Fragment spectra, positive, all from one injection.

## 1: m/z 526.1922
69.0343 [100] (C4H5O+)
115.0395 [93] (C5H7O3+)
133.0497 [86] (C5H9O4+)
364.2096 [84]
97.0291 [81] (C5H5O2+)
85.0291 [74] (C4H5O2+)
165.0911 [62] (C10H13O2+)
87.0447 [49] (C4H7O2+)
236.1628 [37]
57.0344 [31] (C3H5O+)
97.0652 [31] (C6H9O+)
166.0946 [31]
127.0394 [20] (C6H7O3+)
145.0495 [19] (C6H9O4+)
95.0862 [18] (C7H11+)
215.0709 [17] (C13H11O3+)
81.0706 [16] (C6H9+)
297.1685 [16]
Assignment: Ion C24H32NO12+, likely [M+NH4]+ of C24H28O12; structure open. CE 27.5.

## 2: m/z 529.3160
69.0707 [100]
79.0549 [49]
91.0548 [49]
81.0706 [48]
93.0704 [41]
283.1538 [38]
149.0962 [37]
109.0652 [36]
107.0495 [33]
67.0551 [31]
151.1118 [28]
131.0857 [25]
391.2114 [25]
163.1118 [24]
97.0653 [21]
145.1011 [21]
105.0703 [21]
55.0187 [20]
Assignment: Low-mass fragments fit 163.1118 C11H15O+, 151.1118 C10H15O+, 149.0962 C10H13O+, 145.1011 C11H13+, 131.0857 C10H11+, 109.0652 C7H9O+, 107.0495 C7H7O+, 105.0703 C8H9+, 97.0653 C6H9O+, 93.0704 C7H9+, 91.0548 C7H7+, 81.0706 C6H9+, 79.0549 C6H7+. Often a marker: 91.0548 (benzyl or tropylium); isomers are possible. CE 27.5.

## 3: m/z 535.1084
287.0549 [100] (C15H11O6+)
81.0342 [11] (C5H5O+)
85.0291 [11] (C4H5O2+)
127.0392 [9] (C6H7O3+)
69.0343 [7] (C4H5O+)
109.0288 [7] (C6H5O2+)
97.0290 [5] (C5H5O2+)
87.0083 [5] (C3H3O3+)
288.0581 [4]
153.0183 [4]
159.0290 [4]
121.0288 [3]
130.0501 [3]
209.0926 [3]
99.0447 [3]
145.0496 [3]
105.0186 [2]
503.2109 [2]
Assignment: [M+H]+ of C24H22O14; probably UNII-Y21Y84KXUM, O=C(O)CC(=O)OCC1OC(Oc2c(-c3ccc(O)cc3)oc3cc(O)cc(O)c3c2=O)C(O)C(O)C1O or a near isomer. CE 27.5.
Chance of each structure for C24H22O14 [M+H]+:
- UNII-Y21Y84KXUM, O=C(O)CC(=O)OCC1OC(Oc2c(-c3ccc(O)cc3)oc3cc(O)cc(O)c3c2=O)C(O)C(O)C1O, p=0.74
- something else, p=0.26

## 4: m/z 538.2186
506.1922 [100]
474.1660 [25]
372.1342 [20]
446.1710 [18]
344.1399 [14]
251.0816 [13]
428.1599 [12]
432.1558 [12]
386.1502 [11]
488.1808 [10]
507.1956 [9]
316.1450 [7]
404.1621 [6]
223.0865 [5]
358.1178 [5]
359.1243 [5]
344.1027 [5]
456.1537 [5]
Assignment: Tentative formulas, best first: C28H32N3O8+, score 0.34. CE 27.5.

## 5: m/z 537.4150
519.4048 [100] (C32H55O5+ (H2O lost))
67.0551 [91] (C5H7+)
79.0549 [86] (C6H7+)
313.2738 [85] (C19H37O3+)
93.0704 [78] (C7H9+)
81.0706 [77] (C6H9+)
91.0546 [76] (C7H7+)
57.0707 [69] (C4H9+)
281.1747 [69] (C16H25O4+)
95.0861 [57] (C7H11+)
71.0863 [56] (C5H11+)
105.0703 [56] (C8H9+)
147.1169 [40] (C11H15+)
55.0551 [37] (C4H7+)
171.1169 [36] (C13H15+)
119.0860 [32] (C9H11+)
83.0861 [31] (C6H11+)
69.0708 [30] (C5H9+)
Assignment: Tentative composition C32H57O6+. CE 27.5.

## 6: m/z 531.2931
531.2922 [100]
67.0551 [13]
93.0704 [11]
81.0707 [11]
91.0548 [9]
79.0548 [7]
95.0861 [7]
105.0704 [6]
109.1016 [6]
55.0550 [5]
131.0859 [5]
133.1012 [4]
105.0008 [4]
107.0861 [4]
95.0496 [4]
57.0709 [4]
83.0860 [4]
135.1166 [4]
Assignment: Low-mass fragments fit 133.1012 C10H13+, 131.0859 C10H11+, 109.1016 C8H13+, 107.0861 C8H11+, 105.0704 C8H9+, 95.0861 C7H11+, 95.0496 C6H7O+, 93.0704 C7H9+, 91.0548 C7H7+, 83.0860 C6H11+, 79.0548 C6H7+. Often a marker: 91.0548 (benzyl or tropylium); isomers are possible. CE 27.5.

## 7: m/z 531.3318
91.0548 [100] (C7H7+)
79.0549 [83] (C6H7+)
513.3192 [67]
93.0705 [58] (C7H9+)
117.0702 [57] (C9H9+)
67.0551 [56] (C5H7+)
81.0706 [56] (C6H9+)
119.0858 [56] (C9H11+)
105.0703 [56] (C8H9+)
69.0707 [50] (C5H9+)
107.0860 [43] (C8H11+)
531.3280 [42] (C31H47O7+ precursor)
131.0857 [42] (C10H11+)
145.1013 [42] (C11H13+)
135.0805 [39] (C9H11O+)
259.2059 [39] (C18H27O+)
133.1014 [38] (C10H13+)
95.0861 [36] (C7H11+)
Assignment: Tentative composition C31H47O7+. CE 27.5.

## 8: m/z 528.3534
236.1492 [100] (C10H22NO5+)
528.3532 [44] (C28H50NO8+ precursor)
58.0660 [39] (C3H8N+)
510.3427 [37] (C28H48NO7+ (H2O lost))
59.0738 [12]
60.0816 [11] (C3H10N+)
144.1020 [9] (C7H14NO2+)
57.0344 [9] (C3H5O+)
492.3319 [6] (C28H46NO6+ (2 H2O lost))
87.0446 [5] (C4H7O2+)
91.0548 [5] (C7H7+)
75.0448 [5] (C3H7O2+)
67.0550 [5] (C5H7+)
237.1530 [5]
79.0550 [5] (C6H7+)
81.0705 [4] (C6H9+)
428.2661 [4] (C22H38NO7+)
162.1123 [4]
Assignment: Ion C28H50NO8+, likely [M+H]+ of C28H49NO8; structure open. CE 27.5.

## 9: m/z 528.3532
236.1492 [100] (C10H22NO5+)
528.3535 [60] (C28H50NO8+ precursor)
58.0660 [39] (C3H8N+)
510.3423 [35] (C28H48NO7+ (H2O lost))
59.0739 [13]
60.0816 [12] (C3H10N+)
423.2748 [11] (C24H39O6+)
144.1022 [9] (C7H14NO2+)
57.0343 [8] (C3H5O+)
91.0547 [8] (C7H7+)
87.0447 [8] (C4H7O2+)
79.0550 [7] (C6H7+)
67.0551 [7] (C5H7+)
390.2485 [7] (C19H36NO7+)
81.0706 [7] (C6H9+)
55.0551 [5] (C4H7+)
93.0705 [5] (C7H9+)
492.3323 [5] (C28H46NO6+ (2 H2O lost))
Assignment: Ion C28H50NO8+, likely [M+H]+ of C28H49NO8; structure open. CE 27.5.

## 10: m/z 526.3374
236.1491 [100] (C10H22NO5+)
526.3370 [41] (C28H48NO8+ precursor)
508.3268 [38] (C28H46NO7+ (H2O lost))
58.0660 [36] (C3H8N+)
59.0738 [11]
60.0816 [9] (C3H10N+)
283.1542 [8] (C15H23O5+)
57.0344 [8] (C3H5O+)
144.1018 [8] (C7H14NO2+)
490.3156 [6]
79.0549 [5] (C6H7+)
67.0550 [5] (C5H7+)
87.0446 [5] (C4H7O2+)
162.1125 [5] (C7H16NO3+)
491.2609 [4]
91.0549 [4] (C7H7+)
75.0448 [4] (C3H7O2+)
428.2636 [4]
Assignment: Ion C28H48NO8+, likely [M+H]+ of C28H47NO8; structure open. CE 27.5.

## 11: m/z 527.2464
527.2460 [100] (C24H40NaO11+ precursor)
509.2356 [26] (C24H38NaO10+ (H2O lost))
483.2560 [24]
465.2459 [9] (C23H38NaO8+ (CH2O3 lost))
279.1930 [6] (C15H28NaO3+)
441.2439 [5]
484.2611 [2]
202.0839 [2]
423.2347 [2]
289.0534 [1] (C9H14NaO9+)
510.2422 [1]
81.0704 [1] (C6H9+)
97.0655 [1]
91.0548 [1]
79.0548 [1]
97.0288 [1]
52.0247 [1]
109.1019 [1]
Assignment: Ion C24H40NaO11+, likely [M+Na]+ of C24H40O11; structure open. CE 27.5.

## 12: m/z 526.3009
283.1540 [100] (C15H23O5+)
491.2643 [30] (C27H39O8+ (H2O + NH3 lost))
93.0705 [19] (C7H9+)
163.1118 [19] (C11H15O+)
79.0549 [17] (C6H7+)
55.0551 [14] (C4H7+)
81.0706 [14] (C6H9+)
145.1013 [13] (C11H13+)
91.0548 [11] (C7H7+)
107.0860 [11] (C8H11+)
67.0550 [10] (C5H7+)
209.1173 [10] (C12H17O3+)
135.1169 [9] (C10H15+)
57.0345 [9] (C3H5O+)
83.0497 [9] (C5H7O+)
81.0341 [9] (C5H5O+)
55.0188 [9] (C3H3O+)
83.0862 [8] (C6H11+)
Assignment: Ion C27H44NO9+, likely [M+NH4]+ of C27H40O9; structure open. CE 27.5.

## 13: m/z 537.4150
282.2791 [100]
519.4037 [51]
313.2735 [47] (C19H37O3+)
79.0549 [45] (C6H7+)
93.0704 [42] (C7H9+)
91.0546 [36] (C7H7+)
67.0551 [34] (C5H7+)
81.0706 [34] (C6H9+)
281.1750 [33] (C16H25O4+)
281.2950 [32]
57.0708 [31] (C4H9+)
299.3065 [28]
95.0860 [26] (C7H11+)
105.0703 [24] (C8H9+)
71.0863 [23] (C5H11+)
147.1169 [22] (C11H15+)
171.1165 [20] (C13H15+)
207.1382 [19] (C13H19O2+)
Assignment: Tentative composition C32H57O6+. CE 27.5.

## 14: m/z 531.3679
91.0548 [100] (C7H7+)
67.0551 [83] (C5H7+)
81.0706 [66] (C6H9+)
79.0549 [51] (C6H7+)
95.0861 [50] (C7H11+)
93.0704 [46] (C7H9+)
105.0703 [46] (C8H9+)
133.1012 [38] (C10H13+)
253.1439 [32] (C14H21O4+)
531.3720 [30] (C32H51O6+ precursor)
119.0860 [29] (C9H11+)
513.3579 [28] (C32H49O5+ (H2O lost))
55.0551 [28] (C4H7+)
131.0856 [26] (C10H11+)
107.0860 [25] (C8H11+)
69.0707 [23] (C5H9+)
121.1014 [23] (C9H13+)
81.0343 [21] (C5H5O+)
Assignment: Ion C32H51O6+, likely [M+H]+ of C32H50O6; structure open. CE 27.5.

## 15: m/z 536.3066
97.0653 [100] (C6H9O+)
259.0965 [77] (C15H15O4+)
163.0391 [49] (C9H7O3+)
98.0606 [44]
299.0618 [43] (C9H15O11+)
374.1679 [42] (C13H28NO11+)
80.0502 [40]
69.0343 [35] (C4H5O+)
215.0702 [31] (C13H11O3+)
260.0998 [31]
116.0709 [30]
167.0554 [24] (C5H11O6+)
79.0549 [23] (C6H7+)
97.0290 [23] (C5H5O2+)
98.0687 [21]
81.0340 [20] (C5H5O+)
69.0707 [19] (C5H9+)
173.0235 [19]
Assignment: Tentative composition C25H46NO11+. CE 27.5.

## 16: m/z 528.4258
67.0551 [100] (C5H7+)
339.2894 [83] (C21H39O3+)
109.1016 [81] (C8H13+)
229.1438 [75] (C12H21O4+)
493.3881 [57]
81.0706 [43] (C6H9+)
69.0706 [35] (C5H9+)
95.0861 [34] (C7H11+)
93.0704 [27] (C7H9+)
55.0551 [27] (C4H7+)
79.0551 [23] (C6H7+)
83.0862 [23] (C6H11+)
57.0706 [18] (C4H9+)
91.0547 [17] (C7H7+)
173.1173 [17] (C9H17O3+)
57.0342 [14] (C3H5O+)
107.0860 [11] (C8H11+)
97.1017 [10] (C7H13+)
Assignment: Tentative composition C30H58NO6+. CE 27.5.

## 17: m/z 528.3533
236.1492 [100] (C10H22NO5+)
528.3532 [44] (C28H50NO8+ precursor)
58.0660 [31] (C3H8N+)
510.3427 [29] (C28H48NO7+ (H2O lost))
59.0738 [11]
60.0817 [10] (C3H10N+)
144.1020 [8] (C7H14NO2+)
57.0344 [7] (C3H5O+)
423.2741 [7] (C24H39O6+)
87.0447 [5] (C4H7O2+)
162.1126 [4] (C7H16NO3+)
75.0448 [4] (C3H7O2+)
428.2645 [4]
237.1528 [4]
451.2696 [3]
511.3459 [3]
492.3323 [3]
55.0551 [2]
Assignment: A weak lead: LDGTS 18:3;O2, C28H49NO8, [M+H]+. CE 27.5.

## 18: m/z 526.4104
89.0603 [100]
491.3738 [86] (C30H51O5+ (H2O + NH3 lost))
133.0860 [68]
69.0378 [63]
67.0551 [50] (C5H7+)
255.1592 [39] (C14H23O4+)
311.2579 [38] (C19H35O3+)
327.2020 [37]
135.1167 [35] (C10H15+)
93.0704 [32] (C7H9+)
69.0706 [31] (C5H9+)
55.0551 [30] (C4H7+)
79.0549 [27] (C6H7+)
109.1017 [26] (C8H13+)
229.1431 [25]
81.0706 [25] (C6H9+)
95.0860 [25] (C7H11+)
107.0860 [23] (C8H11+)
Assignment: Tentative composition C30H56NO6+. CE 27.5.

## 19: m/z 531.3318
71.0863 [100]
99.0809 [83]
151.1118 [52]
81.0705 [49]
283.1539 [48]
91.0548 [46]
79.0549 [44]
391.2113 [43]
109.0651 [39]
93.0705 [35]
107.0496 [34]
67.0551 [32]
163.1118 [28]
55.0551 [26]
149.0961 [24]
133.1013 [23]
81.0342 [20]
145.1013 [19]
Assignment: Low-mass fragments fit 163.1118 C11H15O+, 151.1118 C10H15O+, 149.0961 C10H13O+, 145.1013 C11H13+, 133.1013 C10H13+, 109.0651 C7H9O+, 107.0496 C7H7O+, 99.0809 C6H11O+, 93.0705 C7H9+, 91.0548 C7H7+, 81.0705 C6H9+, 81.0342 C5H5O+, 79.0549 C6H7+. Often a marker: 91.0548 (benzyl or tropylium); isomers are possible. CE 27.5.

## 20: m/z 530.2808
209.1173 [100] (C12H17O3+)
283.1539 [92] (C15H23O5+)
67.0551 [26] (C5H7+)
301.1648 [24]
111.0443 [23] (C6H7O2+)
79.0549 [23] (C6H7+)
93.0704 [23] (C7H9+)
293.1134 [22]
227.1278 [22] (C12H19O4+)
81.0706 [20] (C6H9+)
83.0499 [18] (C5H7O+)
121.1013 [16] (C9H13+)
97.0291 [16] (C5H5O2+)
147.0439 [16] (C9H7O2+)
57.0345 [13] (C3H5O+)
91.0548 [13] (C7H7+)
163.1119 [13] (C11H15O+)
241.1433 [13] (C13H21O4+)
Assignment: Ion C22H44NO13+, likely [M+NH4]+ of C22H40O13; structure open. CE 27.5.

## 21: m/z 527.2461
527.2464 [100] (C24H40NaO11+ precursor)
289.0529 [60] (C9H14NaO9+)
287.0373 [39] (C9H12NaO9+)
483.2559 [17]
279.1931 [13] (C15H28NaO3+)
245.0631 [5] (C8H14NaO7+)
263.1984 [5] (C15H28NaO2+)
243.0469 [5]
261.1842 [4]
203.0523 [2]
290.0571 [2]
81.0706 [2]
441.2437 [2]
484.2607 [2]
79.0547 [1]
271.0430 [1]
227.0530 [1]
Assignment: Ion C24H40NaO11+, likely [M+Na]+ of C24H40O11; structure open. CE 27.5.

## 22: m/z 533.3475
515.3367 [100] (C31H47O6+ (H2O lost))
67.0551 [66] (C5H7+)
79.0549 [64] (C6H7+)
81.0706 [58] (C6H9+)
55.0551 [57] (C4H7+)
91.0548 [57] (C7H7+)
93.0704 [50] (C7H9+)
105.0703 [50] (C8H9+)
97.1017 [44] (C7H13+)
533.3511 [43] (C31H49O7+ precursor)
227.1274 [42]
131.0856 [37] (C10H11+)
107.0859 [36] (C8H11+)
119.0857 [35] (C9H11+)
125.0962 [35] (C8H13O+)
117.0701 [32] (C9H9+)
95.0860 [32] (C7H11+)
189.1121 [29] (C9H17O4+)
Assignment: Tentative composition C31H49O7+. CE 27.5.

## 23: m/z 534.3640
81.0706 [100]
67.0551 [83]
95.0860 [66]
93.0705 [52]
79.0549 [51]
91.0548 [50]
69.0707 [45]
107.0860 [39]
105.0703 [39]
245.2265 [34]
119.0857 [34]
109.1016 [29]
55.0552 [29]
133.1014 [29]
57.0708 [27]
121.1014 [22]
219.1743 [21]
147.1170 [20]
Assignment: Low-mass fragments fit 147.1170 C11H15+, 133.1014 C10H13+, 121.1014 C9H13+, 119.0857 C9H11+, 109.1016 C8H13+, 107.0860 C8H11+, 105.0703 C8H9+, 95.0860 C7H11+, 93.0705 C7H9+, 91.0548 C7H7+, 81.0706 C6H9+, 79.0549 C6H7+. Often a marker: 91.0548 (benzyl or tropylium); isomers are possible. CE 27.5.

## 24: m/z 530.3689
236.1492 [100] (C10H22NO5+)
58.0660 [25] (C3H8N+)
496.3633 [16]
59.0738 [9]
144.1020 [8] (C7H14NO2+)
494.3477 [8] (C28H48NO6+ (2 H2O lost))
60.0816 [7] (C3H10N+)
512.3593 [7] (C28H50NO7+ (H2O lost))
442.2798 [6] (C23H40NO7+ (C5H12O lost))
57.0344 [6] (C3H5O+)
412.2692 [5] (C22H38NO6+)
87.0446 [4] (C4H7O2+)
162.1125 [4] (C7H16NO3+)
67.0551 [4] (C5H7+)
478.3525 [4]
79.0549 [4]
81.0705 [4]
91.0548 [4]
Assignment: A weak lead: LDGTS 18:2;O2, C28H51NO8, [M+H]+. CE 27.5.

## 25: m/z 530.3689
236.1492 [100] (C10H22NO5+)
58.0660 [29] (C3H8N+)
512.3583 [25] (C28H50NO7+ (H2O lost))
430.2800 [18] (C22H40NO7+)
494.3476 [14] (C28H48NO6+ (2 H2O lost))
530.3688 [11] (C28H52NO8+ precursor)
59.0738 [10]
60.0816 [9] (C3H10N+)
144.1019 [8] (C7H14NO2+)
57.0344 [7] (C3H5O+)
412.2690 [6]
87.0447 [5] (C4H7O2+)
162.1126 [4] (C7H16NO3+)
75.0448 [4]
67.0550 [3]
476.3364 [3]
85.0290 [2]
131.0704 [2]
Assignment: A weak lead: LDGTS 18:2;O2, C28H51NO8, [M+H]+. CE 27.5.

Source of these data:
Study organism: Lygodium japonicum
Instrument: Q Exactive
Data set: Reference metabolome of Lygodium japonicum, several tissues, redundant spectra removed
